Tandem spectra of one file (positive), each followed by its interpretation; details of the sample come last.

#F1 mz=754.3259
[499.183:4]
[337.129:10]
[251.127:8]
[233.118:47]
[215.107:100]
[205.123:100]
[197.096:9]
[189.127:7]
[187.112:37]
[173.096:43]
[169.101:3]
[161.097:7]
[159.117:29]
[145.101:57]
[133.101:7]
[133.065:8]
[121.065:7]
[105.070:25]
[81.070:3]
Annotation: Fragments with one fitting formula: 159.117 C12H15+, 145.101 C11H13+, 133.101 C10H13+, 121.065 C8H9O+, 105.070 C8H9+. Retention time: 219 s.

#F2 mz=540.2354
[508.210:38] C27H30N3O7+
[490.198:23] C27H28N3O6+
[476.182:27] C26H26N3O6+
[464.218:14] C26H30N3O5+
[458.173:10]
[432.194:4]
[368.114:12] C20H18NO6+
[359.123:6] C18H19N2O6+
[357.144:5] C19H21N2O5+
[353.114:70] C19H17N2O5+
[341.152:12] C22H19N3O+•
[341.113:14] C18H17N2O5+
[339.098:15] C18H15N2O5+
[336.088:5]
[327.134:17] C18H19N2O4+
[325.118:28] C18H17N2O4+
[321.087:46] C18H13N2O4+
[315.133:18]
[311.138:5]
[311.102:9] C17H15N2O4+
[309.123:59] C18H17N2O3+
[308.116:11] C18H16N2O3+•
[299.100:5]
[293.092:5] C17H13N2O3+
[281.128:9] C17H17N2O2+
[279.077:15] C16H11N2O3+
[204.066:61] C11H10NO3+
[172.040:13] C10H6NO2+
[152.071:11] C8H10NO2+
[150.092:100] C9H12NO+
[127.039:12] C6H7O3+
[122.097:11] C8H12N+
[108.081:27] C7H10N+
[105.018:12] C3H5O4+
[97.028:6] C5H5O2+
[85.029:17] C4H5O2+
Annotation: Tentative composition C28H34N3O8+. Another ion of the same compound would help confirm this. Retention time: 211 s.

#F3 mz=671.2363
[639.211:19] C34H31N4O9+
[385.104:27] C19H17N2O7+
[367.092:25] C19H15N2O6+
[339.098:100] C18H15N2O5+
[317.113:8] C16H17N2O5+
[307.072:8] C17H11N2O4+
[299.102:5] C16H15N2O4+
[294.100:7]
[188.034:6] C10H6NO3+
Annotation: Tentative composition C35H35N4O10+. Retention time: 219 s.

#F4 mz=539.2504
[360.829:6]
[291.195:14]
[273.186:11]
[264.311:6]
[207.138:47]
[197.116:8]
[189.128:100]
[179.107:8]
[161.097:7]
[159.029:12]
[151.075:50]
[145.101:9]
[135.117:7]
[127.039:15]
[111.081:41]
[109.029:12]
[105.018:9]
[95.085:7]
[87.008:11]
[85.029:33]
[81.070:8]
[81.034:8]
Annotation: Fragments with one fitting formula: 159.029 C6H7O5+, 145.101 C11H13+, 135.117 C10H15+, 127.039 C6H7O3+, 111.081 C7H11O+, 109.029 C6H5O2+, 105.018 C3H5O4+, 95.085 C7H11+, 87.008 C3H3O3+, 85.029 C4H5O2+, 81.070 C6H9+, 81.034 C5H5O+. Retention time: 220 s.

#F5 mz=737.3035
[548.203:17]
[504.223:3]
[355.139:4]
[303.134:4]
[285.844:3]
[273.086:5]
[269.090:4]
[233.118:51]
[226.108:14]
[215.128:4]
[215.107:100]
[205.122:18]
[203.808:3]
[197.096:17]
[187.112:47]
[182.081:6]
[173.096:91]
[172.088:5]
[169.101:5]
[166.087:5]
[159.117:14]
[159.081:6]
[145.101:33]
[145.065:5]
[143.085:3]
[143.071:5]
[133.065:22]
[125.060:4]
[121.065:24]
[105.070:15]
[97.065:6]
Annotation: Fragments with one fitting formula: 169.101 C13H13+, 159.117 C12H15+, 145.101 C11H13+, 143.071 C7H11O3+, 121.065 C8H9O+, 105.070 C8H9+, 97.065 C6H9O+. Candidate ion formulas, none certain: C37H45N4O12+ (score 0.09, explains 95%). Retention time: 211 s.

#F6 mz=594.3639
[499.306:100] C30H43O6+
[481.294:31] C30H41O5+
[405.226:7]
[387.216:20]
[369.205:18]
[343.190:6] C21H27O4+
[341.214:12]
[323.200:8] C22H27O2+
[315.196:9] C20H27O3+
[309.184:3]
[283.169:7] C19H23O2+
[223.149:3]
[187.112:3]
[183.117:4]
[171.117:4]
[165.091:11] C10H13O2+
[159.117:6] C12H15+
[139.075:17] C8H11O2+
[135.081:7] C9H11O+
[123.080:10] C8H11O+
[111.080:36] C7H11O+
[109.101:7] C8H13+
[97.065:6] C6H9O+
[95.086:6] C7H11+
[85.029:3]
Annotation: [M+NH4]+ of C32H48O9; a weak lead is CC(=O)OC(C)(C)C=CC(=O)C(C)(O)C1C(O)CC2(C)C3C(O)C=C4C(CC(O)C(O)C4(C)C)C3(C)C(=O)CC12C or something close to it. Class: Steroids and steroid derivatives. Retention time: 222 s.
Structure candidates for C32H48O9 [M+NH4]+, most likely first: 0.34 CC(=O)OC(C)(C)C=CC(=O)C(C)(O)C1C(O)CC2(C)C3C(O)C=C4C(CC(O)C(O)C4(C)C)C3(C)C(=O)CC12C | 0.05 CC(=O)OC1C(C(C)(O)C(=O)C=CC(C)(C)O)C2(C)CC(=O)C3(C)C4CC(O)C(O)C(C)(C)C4=CCC3C2(C)C1O | 0.04 CC(=O)OC(C)(C)C=CC(=O)C(C)(O)C1C(O)CC2(C)C3CC=C(C(C)C)C(CC(=O)CO)C3(CO)C(=O)CC12C | 0.04 CC(=O)OC1C(O)C(C(C)(O)C(=O)C=CC(C)(C)O)C2(C)CC(=O)C3(C)C4CC(O)C(O)C(C)(C)C4=CCC3C12C | 0.53 something else

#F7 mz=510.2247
[478.198:74] C26H28N3O6+
[436.186:16] C24H26N3O5+
[341.114:43] C18H17N2O5+
[329.113:11] C17H17N2O5+
[327.134:22] C18H19N2O4+
[323.102:15] C18H15N2O4+
[313.116:4]
[309.123:97] C18H17N2O3+
[299.103:10] C16H15N2O4+
[281.128:21] C17H17N2O2+
[204.066:23] C11H10NO3+
[190.050:21] C10H8NO3+
[174.056:9] C10H8NO2+
[172.040:12] C10H6NO2+
[150.092:100] C9H12NO+
[108.081:74] C7H10N+
Annotation: Tentative composition C27H32N3O7+. Retention time: 217 s.

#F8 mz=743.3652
[743.367:29] C38H56NaO13+ (precursor)
[683.341:100] C36H52NaO11+
[351.141:8] C16H24NaO7+
[233.118:5] C14H17O3+
[215.107:6] C14H15O2+
[192.146:6]
[191.143:14] C13H19O+
[176.152:26]
[175.148:53] C13H19+
[174.136:10]
[173.133:19] C13H17+
[173.096:7] C12H13O+
[147.117:3]
[145.101:7] C11H13+
[134.104:6]
[133.101:20] C10H13+
[131.086:3]
[120.089:3]
[119.086:21] C9H11+
[109.101:3]
[105.070:3]
Annotation: Tentative composition C38H56NaO13+. Class: Steroids and steroid derivatives. This scan alone may not settle the call. Retention time: 209 s.
Structure candidates for C38H56O13 [M+Na]+, most likely first: 0.27 Cucurbitacin B 2-O-beta-D-glucoside, CC(=O)OC(C)(C)C=CC(=O)C(C)(O)C1C(O)CC2(C)C3CC=C4C(CC(OC5OC(CO)C(O)C(O)C5O)C(=O)C4(C)C)C3(C)C(=O)CC12C | 0.06 CC(=O)OC(C)(C)C=CC(=O)C(C)(O)C1C(OC2OC(CO)C(O)C(O)C2O)CC2(C)C3CC=C4C(CC(O)C(=O)C4(C)C)C3(C)C(=O)CC12C | 0.67 something else

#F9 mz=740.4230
[551.222:21]
[501.322:38] C30H45O6+
[483.311:100] C30H43O5+
[465.301:36]
[447.291:19]
[355.139:10] C17H23O8+
[337.129:12] C17H21O7+
[316.102:10]
[315.098:10]
[233.117:44] C14H17O3+
[215.107:63] C14H15O2+
[207.138:19] C13H19O2+
[205.123:17] C13H17O2+
[197.096:9] C14H13O+
[191.143:14] C13H19O+
[189.128:29] C13H17O+
[187.112:46] C13H15O+
[173.096:56] C12H13O+
[171.117:9] C13H15+
[161.097:19] C11H13O+
[159.117:17] C12H15+
[147.117:11] C11H15+
[145.101:31] C11H13+
[137.096:14] C9H13O+
[133.101:10] C10H13+
[133.065:23] C9H9O+
[123.081:11] C8H11O+
[121.065:20] C8H9O+
[119.086:9] C9H11+
[113.096:48] C7H13O+
[111.080:11] C7H11O+
[107.086:11] C8H11+
[105.070:13] C8H9+
[97.065:21] C6H9O+
[95.086:12] C7H11+
[95.049:20] C6H7O+
Annotation: [M+NH4]+ of C38H58O13; probably Arvenin II, CC(=O)OC(C)(C)CCC(=O)C(C)(O)C1C(O)CC2(C)C3CC=C4C(CC(OC5OC(CO)C(O)C(O)C5O)C(=O)C4(C)C)C3(C)C(=O)CC12C or a near isomer. Class: Steroids and steroid derivatives. Retention time: 219 s.

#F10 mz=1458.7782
[499.305:53] C30H43O6+
[481.295:100] C30H41O5+
[463.284:36] C30H39O4+
[445.274:6] C30H37O3+
[421.274:6] C28H37O3+
[403.262:3]
[325.216:5] C22H29O2+
[307.204:4]
[265.195:5] C20H25+
[241.159:6] C17H21O+
[233.117:4]
[231.101:5] C14H15O3+
[215.107:6] C14H15O2+
[199.148:4]
[189.127:10] C13H17O+
[187.112:7] C13H15O+
[175.112:5] C12H15O+
[173.097:5] C12H13O+
[171.117:4] C13H15+
[163.112:3]
[161.133:5] C12H17+
[161.096:10] C11H13O+
[159.117:5] C12H15+
[151.112:5] C10H15O+
[147.117:5] C11H15+
[145.101:5] C11H13+
[139.075:3]
[137.096:4] C9H13O+
[135.081:3]
[133.101:4]
[123.080:5] C8H11O+
[111.080:8] C7H11O+
[107.086:3]
[105.070:5] C8H9+
[97.065:11] C6H9O+
[95.049:13] C6H7O+
Annotation: [2M+NH4]+ of C38H56O13; a weak lead is Cucurbitacin B 2-O-beta-D-glucoside, CC(=O)OC(C)(C)C=CC(=O)C(C)(O)C1C(O)CC2(C)C3CC=C4C(CC(OC5OC(CO)C(O)C(O)C5O)C(=O)C4(C)C)C3(C)C(=O)CC12C or something close to it. Class: Steroids and steroid derivatives. Another ion of the same compound would help confirm this. Retention time: 223 s.

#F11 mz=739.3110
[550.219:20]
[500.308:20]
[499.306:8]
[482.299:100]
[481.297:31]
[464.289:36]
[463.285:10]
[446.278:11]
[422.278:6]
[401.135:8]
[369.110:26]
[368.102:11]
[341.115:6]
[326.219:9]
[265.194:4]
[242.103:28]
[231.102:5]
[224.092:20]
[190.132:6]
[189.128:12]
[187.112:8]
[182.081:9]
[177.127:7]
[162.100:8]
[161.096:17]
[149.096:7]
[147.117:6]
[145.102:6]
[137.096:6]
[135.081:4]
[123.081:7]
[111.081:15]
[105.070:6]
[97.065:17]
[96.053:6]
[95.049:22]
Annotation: Fragments with one fitting formula: 149.096 C10H13O+, 147.117 C11H15+, 145.102 C11H13+, 137.096 C9H13O+, 123.081 C8H11O+, 111.081 C7H11O+, 105.070 C8H9+, 97.065 C6H9O+, 95.049 C6H7O+. Retention time: 215 s.

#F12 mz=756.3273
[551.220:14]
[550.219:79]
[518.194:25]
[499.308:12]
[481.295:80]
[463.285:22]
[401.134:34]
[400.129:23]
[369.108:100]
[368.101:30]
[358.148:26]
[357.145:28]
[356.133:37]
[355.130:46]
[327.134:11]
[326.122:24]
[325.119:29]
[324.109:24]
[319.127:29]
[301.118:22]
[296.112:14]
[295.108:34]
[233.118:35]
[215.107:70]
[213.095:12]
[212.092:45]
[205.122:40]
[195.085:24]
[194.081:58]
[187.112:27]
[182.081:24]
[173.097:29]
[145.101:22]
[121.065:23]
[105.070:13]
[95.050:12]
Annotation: Fragments with one fitting formula: 145.101 C11H13+, 121.065 C8H9O+, 105.070 C8H9+, 95.050 C6H7O+. Retention time: 214 s.

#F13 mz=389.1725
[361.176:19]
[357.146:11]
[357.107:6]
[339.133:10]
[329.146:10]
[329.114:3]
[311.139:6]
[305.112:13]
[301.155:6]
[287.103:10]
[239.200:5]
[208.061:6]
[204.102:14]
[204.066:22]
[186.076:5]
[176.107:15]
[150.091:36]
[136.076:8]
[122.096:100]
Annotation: Neutral losses: CH4O to 357.146. Fragments with one fitting formula: 150.091 C9H12NO+, 136.076 C8H10NO+, 122.096 C8H12N+. Retention time: 221 s.

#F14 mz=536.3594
[501.322:34] C30H45O6+
[483.310:54] C30H43O5+
[465.299:19] C30H41O4+
[447.347:3]
[427.247:3]
[189.127:8] C13H17O+
[185.118:8] C10H17O3+
[167.107:19] C10H15O2+
[163.111:8] C11H15O+
[161.132:7] C12H17+
[149.096:12] C10H13O+
[147.117:4] C11H15+
[141.091:5] C8H13O2+
[135.081:4]
[127.039:11] C6H7O3+
[123.080:5] C8H11O+
[121.102:3]
[113.096:100] C7H13O+
[111.044:4]
[109.029:3]
[107.085:5] C8H11+
[105.018:4]
[97.101:5] C7H13+
[97.065:3]
[95.086:17] C7H11+
[85.029:11] C4H5O2+
Annotation: Tentatively Cucurbitacin R, CC(C)(O)CCC(=O)C(C)(O)C1C(O)CC2(C)C3CC=C4C(CC(O)C(=O)C4(C)C)C3(C)C(=O)CC12C (C30H46O7, [M+NH4]+). Class: Steroids and steroid derivatives. Retention time: 221 s.
Structure candidates for C30H46O7 [M+NH4]+, most likely first: 0.54 Cucurbitacin R, CC(C)(O)CCC(=O)C(C)(O)C1C(O)CC2(C)C3CC=C4C(CC(O)C(=O)C4(C)C)C3(C)C(=O)CC12C | 0.46 something else

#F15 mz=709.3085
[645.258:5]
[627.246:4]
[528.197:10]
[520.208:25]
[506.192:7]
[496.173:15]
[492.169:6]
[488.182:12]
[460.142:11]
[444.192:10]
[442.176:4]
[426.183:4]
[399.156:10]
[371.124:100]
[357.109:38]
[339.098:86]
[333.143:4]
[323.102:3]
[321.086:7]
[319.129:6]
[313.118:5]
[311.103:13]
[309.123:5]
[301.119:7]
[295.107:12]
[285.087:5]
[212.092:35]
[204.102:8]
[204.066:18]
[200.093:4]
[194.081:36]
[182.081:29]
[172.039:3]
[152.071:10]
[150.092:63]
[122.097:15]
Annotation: Fragments with one fitting formula: 152.071 C8H10NO2+, 150.092 C9H12NO+, 122.097 C8H12N+. Candidate ion formulas, none certain: C36H45N4O11+ (score 0.15, explains 97%). Retention time: 209 s.

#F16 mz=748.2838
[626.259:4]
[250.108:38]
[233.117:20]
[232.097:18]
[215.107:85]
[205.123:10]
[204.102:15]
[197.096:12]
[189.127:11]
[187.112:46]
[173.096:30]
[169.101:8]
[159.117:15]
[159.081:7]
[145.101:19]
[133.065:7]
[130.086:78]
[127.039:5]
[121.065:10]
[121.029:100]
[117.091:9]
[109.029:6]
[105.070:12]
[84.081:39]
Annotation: Fragments with one fitting formula: 169.101 C13H13+, 159.117 C12H15+, 145.101 C11H13+, 130.086 C6H12NO2+, 127.039 C6H7O3+, 121.065 C8H9O+, 117.091 C6H13O2+, 109.029 C6H5O2+, 105.070 C8H9+, 84.081 C5H10N+. Often a marker: 84.081 (lysine or pipecolate immonium); isomers are possible. Candidate ion formulas, none certain: C36H46NO16+ (score 0.16, explains 100%). Retention time: 209 s.

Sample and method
Species: Cucumis melo
MS platform: Q Exactive
This injection: treatment: Pseudomonas 3610; material: leaf 5
Dataset: bacterized plants
Keywords: Bacterized plants
